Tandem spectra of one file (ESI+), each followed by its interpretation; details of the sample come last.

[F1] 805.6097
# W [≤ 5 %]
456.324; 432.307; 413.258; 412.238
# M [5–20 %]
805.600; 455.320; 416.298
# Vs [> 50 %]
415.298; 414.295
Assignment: Tentative composition C48H82N2NaO6+. (p = 0.62). RT 1062 s.
Structure candidates for C24H41NO3 [2M+Na]+, most likely first: CCCCCC1OCC2(COC(=O)NC3CCCCC3)C(C)C=C(C)C1C2C (14%); not listed (86%)

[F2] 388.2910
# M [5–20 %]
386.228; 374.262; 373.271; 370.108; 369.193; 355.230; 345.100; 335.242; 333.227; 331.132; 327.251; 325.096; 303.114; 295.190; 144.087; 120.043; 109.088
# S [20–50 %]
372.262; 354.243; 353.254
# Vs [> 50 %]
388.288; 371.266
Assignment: Neutral losses: NH3 to 371.266, H2O + NH3 to 353.254. RT 1081 s.

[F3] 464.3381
# W [≤ 5 %]
340.270; 119.082; 109.098; 107.085
# M [5–20 %]
446.324 [C27H44NO4+]; 430.317; 339.268 [C24H35O+]; 321.257 [C24H33+]; 105.067
# S [20–50 %]
429.316
# Vs [> 50 %]
428.313 [C27H42NO3+]
Assignment: Likely CC(CCC(=O)NCCC(=O)O)C1CCC2C3CCC4CC(O)CCC4(C)C3CC(O)C12C or a close isomer (C27H45NO5, [M+H]+). Class: Steroids and steroid derivatives. (p = 0.74). RT 1083 s.

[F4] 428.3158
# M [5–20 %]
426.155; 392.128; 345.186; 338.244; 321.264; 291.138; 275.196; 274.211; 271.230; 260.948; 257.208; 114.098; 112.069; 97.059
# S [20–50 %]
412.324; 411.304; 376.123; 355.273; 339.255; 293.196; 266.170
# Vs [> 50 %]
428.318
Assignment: Tentative composition C27H42NO3+. This scan alone may not settle the call. Much of the strong signal is not assigned to this ion. RT 1084 s.

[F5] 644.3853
# W [≤ 5 %]
609.341; 305.251; 109.101; 95.080
# M [5–20 %]
304.252; 286.243
# Vs [> 50 %]
303.252 [C17H35O4+]; 285.242 [C17H33O3+]
Assignment: Tentative composition C29H58NO14+. RT 1095 s.

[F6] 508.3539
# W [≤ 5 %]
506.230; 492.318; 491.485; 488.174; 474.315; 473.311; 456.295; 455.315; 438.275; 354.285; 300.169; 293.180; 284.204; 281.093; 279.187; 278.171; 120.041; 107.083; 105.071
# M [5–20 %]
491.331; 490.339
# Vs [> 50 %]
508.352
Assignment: Neutral losses: H2O to 490.339, H2O + NH3 to 473.311. RT 1107 s.

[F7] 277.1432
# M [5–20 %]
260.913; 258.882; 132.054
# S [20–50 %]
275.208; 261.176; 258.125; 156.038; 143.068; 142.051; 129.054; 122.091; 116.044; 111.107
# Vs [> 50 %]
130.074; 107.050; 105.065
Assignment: Tentative composition C16H21O4+. This ion alone may not settle the call. Much of the strong signal is not assigned to this ion. RT 1114 s.

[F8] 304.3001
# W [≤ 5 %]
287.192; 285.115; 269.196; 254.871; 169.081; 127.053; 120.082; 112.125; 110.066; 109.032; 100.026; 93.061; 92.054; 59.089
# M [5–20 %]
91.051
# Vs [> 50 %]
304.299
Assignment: The ion is C21H38N+. This scan alone may not settle the call. RT 1119 s.

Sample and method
Organism or sample type: Bacteria (unidentified marine isolate)
Acquired on: micrOTOF-Q II
Study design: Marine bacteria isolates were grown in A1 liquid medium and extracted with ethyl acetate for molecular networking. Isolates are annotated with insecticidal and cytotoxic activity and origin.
Sample metadata: extract: ethyl acetate; method: C18 reverse phase, ESI positive, micrOTOF-Q II; material: bacterial culture extract; medium: A1 liquid medium; insecticidal activity class: B
Title: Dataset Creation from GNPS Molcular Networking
